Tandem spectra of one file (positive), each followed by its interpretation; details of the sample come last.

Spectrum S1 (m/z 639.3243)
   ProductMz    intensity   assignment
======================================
     263.141          999 C14H19N2O3+
     295.168          674 C15H23N2O4+
     313.178          573 C15H25N2O5+
     323.163          507 C16H23N2O5+
     116.074          408
     331.189          376 C15H27N2O6+
     265.157          366 C14H21N2O3+
     293.152          353 C15H21N2O4+
     341.173          328 C16H25N2O6+
     279.136          313 C14H19N2O4+
     120.085          245
     218.105          235  C9H16NO5+
     440.220          230
     470.230          220
     236.115          211  C9H18NO6+
     359.184          194
     264.145          188
     251.141          174 C13H19N2O3+
     585.294          173
     215.142          156 C10H19N2O3+
     187.148          146
     297.146          141 C14H21N2O5+
     555.284          139
     269.153          138 C13H21N2O4+
     200.095          126  C9H14NO4+
     296.171          120
     488.242          118 C25H34N3O7+
     314.182          116
-> Best ion formula, uncertain: C30H47N4O11+. It comes off at 213 s.
Chance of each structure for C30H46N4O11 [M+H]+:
  CC(C)CC(NC(=O)C(NCC(=O)C(O)C(O)C(O)CO)C(C)O)C(=O)NC(Cc1ccccc1)C(=O)N1CCCC1C(=O)O (in silico) (0.14)
  not listed (0.86)

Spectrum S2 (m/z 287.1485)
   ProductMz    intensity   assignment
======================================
     287.148          999 C12H24NaO6+ (precursor)
     215.128          691 C9H20NaO4+ loss of C3H4O2
     108.049          235
     156.014          218
      92.054          145
     130.069           71
     110.077           63
     105.074           62
     216.131           61
     159.099           58
      84.086           55
     136.080           53
     120.084           53
     285.161           50
     115.057           46
     161.137           46
     159.039           39
     133.104           38    C10H13+
     223.090           35
     212.114           35
     162.069           34
     163.115           34
     226.148           34
     107.054           34
     247.089           32
     244.061           30
     137.063           29
     110.060           29
-> Likely formula C12H24O6 ([M+Na]+, ion C12H24NaO6+). Class: Carboxylic acids and derivatives. This scan alone may not settle the call. It comes off at 214 s.
Chance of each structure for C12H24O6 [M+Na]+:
  3-[2-[2-(2-propoxyethoxy)ethoxy]ethoxy]propanoic acid, CCCOCCOCCOCCOCCC(=O)O (0.39)
  not listed (0.61)

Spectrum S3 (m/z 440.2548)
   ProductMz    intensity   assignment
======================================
     147.048          999
     204.105          549 C12H14NO2+
     292.205          394 C16H26N3O2+
     323.093          224
     275.178          150 C16H23N2O2+
     201.059          137
     120.085          134
     206.120          133 C12H16NO2+
     148.051           98
      86.101           93
     187.148           89
     438.241           85
     205.108           83
     215.142           83 C10H19N2O3+
     221.133           76    C17H17+
     203.121           74 C12H15N2O+
     256.064           73 C14H10NO4+
     119.052           72
     229.158           70 C11H21N2O3+
     110.076           63
     183.152           61 C10H19N2O+
     294.220           57 C16H28N3O2+
     274.192           56
     293.208           52
     291.068           46
     422.163           45
     277.192           44 C16H25N2O2+
     136.080           41
-> Likely formula C25H33N3O4 ([M+H]+, ion C25H34N3O4+). It comes off at 214 s.

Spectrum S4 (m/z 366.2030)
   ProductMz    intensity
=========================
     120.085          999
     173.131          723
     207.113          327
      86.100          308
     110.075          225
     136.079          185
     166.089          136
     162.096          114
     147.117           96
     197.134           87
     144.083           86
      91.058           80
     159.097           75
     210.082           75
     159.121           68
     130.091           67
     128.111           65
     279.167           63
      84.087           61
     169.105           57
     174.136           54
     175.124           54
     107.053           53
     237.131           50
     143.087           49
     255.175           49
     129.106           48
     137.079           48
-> Best ion formula, uncertain: C18H28N3O5+. Much of the strong signal is not assigned to this ion. It comes off at 214 s.

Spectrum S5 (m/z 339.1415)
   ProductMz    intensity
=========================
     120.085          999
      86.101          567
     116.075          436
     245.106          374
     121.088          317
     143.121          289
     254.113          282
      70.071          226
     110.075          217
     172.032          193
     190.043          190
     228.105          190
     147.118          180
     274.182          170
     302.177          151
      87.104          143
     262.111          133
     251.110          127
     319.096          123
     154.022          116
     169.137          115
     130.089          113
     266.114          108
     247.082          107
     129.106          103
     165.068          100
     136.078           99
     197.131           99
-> No confident formula. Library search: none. It comes off at 217 s.

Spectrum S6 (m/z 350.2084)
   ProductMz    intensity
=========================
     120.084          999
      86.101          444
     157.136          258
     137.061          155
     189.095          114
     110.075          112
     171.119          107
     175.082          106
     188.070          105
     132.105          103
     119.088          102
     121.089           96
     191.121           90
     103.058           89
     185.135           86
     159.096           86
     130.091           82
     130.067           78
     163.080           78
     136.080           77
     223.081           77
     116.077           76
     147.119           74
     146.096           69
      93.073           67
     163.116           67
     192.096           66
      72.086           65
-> Ion formula C18H28N3O4+; adduct and structure open. Much of the strong signal is not assigned to this ion. It comes off at 219 s.

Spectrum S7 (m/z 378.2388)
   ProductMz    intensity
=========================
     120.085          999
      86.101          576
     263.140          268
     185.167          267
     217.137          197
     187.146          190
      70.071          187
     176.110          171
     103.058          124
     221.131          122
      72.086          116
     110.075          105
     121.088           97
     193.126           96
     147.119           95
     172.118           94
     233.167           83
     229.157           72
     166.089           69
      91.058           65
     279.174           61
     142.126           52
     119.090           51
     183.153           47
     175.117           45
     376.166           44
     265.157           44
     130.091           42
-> Best ion formula, uncertain: C20H32N3O4+. Much of the strong signal is not assigned to this ion. It comes off at 221 s.

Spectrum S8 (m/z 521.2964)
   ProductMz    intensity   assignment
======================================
     231.172          999 C11H23N2O3+
     118.090          925
     263.141          442 C14H19N2O3+
     259.167          407 C12H23N2O4+
     116.074          274
     120.084          266
     211.146          213 C11H19N2O2+
     232.176          158
     406.235          135 C21H32N3O5+
     100.080          130
      86.101          105
     260.171           90
     229.157           83 C11H21N2O3+
     239.140           81 C12H19N2O3+
     264.145           74
     119.092           64
     257.151           53 C12H21N2O4+
     233.170           51
     136.079           50
     128.075           50
     173.132           49
     261.162           49 C15H21N2O2+
     407.238           45
     213.163           43 C11H21N2O2+
     159.096           41
     110.074           38
      70.069           36
     166.090           35
-> Best ion formula, uncertain: C26H41N4O7+. It comes off at 221 s.

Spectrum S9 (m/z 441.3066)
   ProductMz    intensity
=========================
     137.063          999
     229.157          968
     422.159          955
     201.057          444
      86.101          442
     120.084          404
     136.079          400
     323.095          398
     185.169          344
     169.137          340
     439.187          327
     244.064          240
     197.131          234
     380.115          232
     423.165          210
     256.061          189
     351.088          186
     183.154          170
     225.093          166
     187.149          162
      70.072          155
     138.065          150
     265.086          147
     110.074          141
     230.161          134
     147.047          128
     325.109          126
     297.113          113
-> Likely formula C22H40N4O5 ([M+H]+, ion C22H41N4O5+). Much of the strong signal is not assigned to this ion. It comes off at 224 s.

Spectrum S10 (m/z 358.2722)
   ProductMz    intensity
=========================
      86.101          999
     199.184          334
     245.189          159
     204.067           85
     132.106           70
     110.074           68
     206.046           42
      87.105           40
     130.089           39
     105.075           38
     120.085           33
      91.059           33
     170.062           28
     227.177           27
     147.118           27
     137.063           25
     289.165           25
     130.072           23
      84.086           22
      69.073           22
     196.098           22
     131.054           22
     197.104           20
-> Best ion formula, uncertain: C18H36N3O4+. Much of the strong signal is not assigned to this ion. It comes off at 225 s.

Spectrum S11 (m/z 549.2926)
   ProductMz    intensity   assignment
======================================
     146.085          999
     259.167          683 C12H23N2O4+
     263.141          462 C14H19N2O3+
     287.162          381 C13H23N2O5+
     116.074          322
     239.178          257 C13H23N2O2+
     120.085          212
     100.080          135
     260.170          102
     264.144           95
     267.171           84 C14H23N2O3+
     147.088           75
     288.165           64
     434.229           63 C22H32N3O6+
      86.101           52
     241.156           47 C12H21N2O3+
     144.106           46
     213.162           38
     159.095           35
     257.187           32
     240.182           30
     166.054           30
     156.071           28
     414.240           26
     126.095           26
     233.167           23
     285.185           23
     261.168           22
-> Best ion formula, uncertain: C27H41N4O8+. It comes off at 225 s.

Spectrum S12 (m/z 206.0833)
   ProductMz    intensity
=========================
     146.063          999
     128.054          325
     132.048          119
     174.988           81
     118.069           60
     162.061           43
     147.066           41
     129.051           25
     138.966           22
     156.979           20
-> Best ion formula, uncertain: C11H12NO3+. This scan alone may not settle the call. Much of the strong signal is not assigned to this ion. It comes off at 228 s.

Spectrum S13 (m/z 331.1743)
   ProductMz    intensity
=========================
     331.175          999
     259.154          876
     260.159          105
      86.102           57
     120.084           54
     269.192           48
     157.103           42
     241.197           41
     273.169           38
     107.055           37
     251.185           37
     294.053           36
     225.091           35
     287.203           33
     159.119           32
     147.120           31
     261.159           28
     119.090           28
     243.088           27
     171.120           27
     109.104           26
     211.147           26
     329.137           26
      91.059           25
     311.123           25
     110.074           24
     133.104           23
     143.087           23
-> Tentative formulas, best first: C20H27O2S+ 0.25. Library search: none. It comes off at 228 s.

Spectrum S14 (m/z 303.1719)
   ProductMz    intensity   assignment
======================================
     180.105          999 C10H14NO2+
     124.079          322
     120.085          156
     138.094          101   C8H12NO+
     121.092           99
     145.104           83    C11H13+
      93.075           77
     163.116           71
     255.113           69
     110.075           67
     193.124           61  C12H17O2+
      91.058           61
     136.083           58
     119.087           56     C9H11+
     149.100           53
      95.092           52
     181.111           52
     223.152           52
     257.126           51
      86.101           50
     107.056           50
     131.090           49
     196.094           49
     146.063           49
     130.070           48
     140.071           48  C7H10NO2+
     241.102           48
     135.122           47
-> Likely formula C17H22N2O3 ([M+H]+, ion C17H23N2O3+). This scan alone may not settle the call. It comes off at 229 s.

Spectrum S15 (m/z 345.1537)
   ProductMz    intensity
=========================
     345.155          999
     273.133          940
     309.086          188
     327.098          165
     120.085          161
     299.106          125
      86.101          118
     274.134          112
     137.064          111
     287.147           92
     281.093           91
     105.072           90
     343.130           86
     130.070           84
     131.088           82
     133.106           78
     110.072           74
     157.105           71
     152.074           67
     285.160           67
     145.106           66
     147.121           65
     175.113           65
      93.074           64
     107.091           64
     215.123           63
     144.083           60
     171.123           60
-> No confident formula. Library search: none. It comes off at 232 s.

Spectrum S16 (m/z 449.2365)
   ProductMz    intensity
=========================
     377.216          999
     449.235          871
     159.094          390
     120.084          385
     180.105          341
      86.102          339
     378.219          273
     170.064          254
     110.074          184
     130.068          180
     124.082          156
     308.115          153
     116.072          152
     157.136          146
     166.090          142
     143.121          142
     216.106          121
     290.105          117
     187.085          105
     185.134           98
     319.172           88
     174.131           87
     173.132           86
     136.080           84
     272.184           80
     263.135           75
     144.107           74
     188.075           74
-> No confident formula. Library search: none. It comes off at 233 s.

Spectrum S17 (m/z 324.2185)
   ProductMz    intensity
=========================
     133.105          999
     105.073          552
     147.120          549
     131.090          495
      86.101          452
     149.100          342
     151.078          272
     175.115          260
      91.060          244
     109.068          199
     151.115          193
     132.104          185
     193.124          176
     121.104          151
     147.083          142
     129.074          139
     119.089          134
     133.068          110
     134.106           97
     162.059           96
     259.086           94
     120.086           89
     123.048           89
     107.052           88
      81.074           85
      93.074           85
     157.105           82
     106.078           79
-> Best ion formula, uncertain: C18H30NO4+. Much of the strong signal is not assigned to this ion. It comes off at 233 s.

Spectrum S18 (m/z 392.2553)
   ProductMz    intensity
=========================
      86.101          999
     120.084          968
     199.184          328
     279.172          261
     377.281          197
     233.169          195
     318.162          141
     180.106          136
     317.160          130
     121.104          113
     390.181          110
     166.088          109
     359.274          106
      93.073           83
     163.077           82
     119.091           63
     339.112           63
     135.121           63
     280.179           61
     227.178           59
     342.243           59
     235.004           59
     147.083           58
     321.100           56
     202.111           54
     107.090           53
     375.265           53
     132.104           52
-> Best ion formula, uncertain: C21H34N3O4+. This scan alone may not settle the call. Much of the strong signal is not assigned to this ion. It comes off at 235 s.

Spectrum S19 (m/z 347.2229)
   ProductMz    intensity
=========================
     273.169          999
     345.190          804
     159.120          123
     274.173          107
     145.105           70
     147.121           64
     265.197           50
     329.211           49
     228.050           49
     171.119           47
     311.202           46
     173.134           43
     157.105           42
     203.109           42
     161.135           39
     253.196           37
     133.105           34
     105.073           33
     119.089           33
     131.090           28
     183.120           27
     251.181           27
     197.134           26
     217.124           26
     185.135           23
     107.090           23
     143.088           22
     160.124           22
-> Ion formula C21H31O4+; adduct and structure open. This scan alone may not settle the call. Much of the strong signal is not assigned to this ion. It comes off at 240 s.

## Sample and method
Organism or sample type: Mus musculus
Instrument: impact
Time: day 90 post-infection
Health: healthy
Material: feces
Latitude and longitude as deposited: 32.84 N, 117.26 W
Treatment: uninfected control
Infection phase: post
Extract: 50% methanol
Method: LC-MS C18 positive ESI, maXis Impact
Keywords: Chagas, fecal, Trypanosoma cruzi
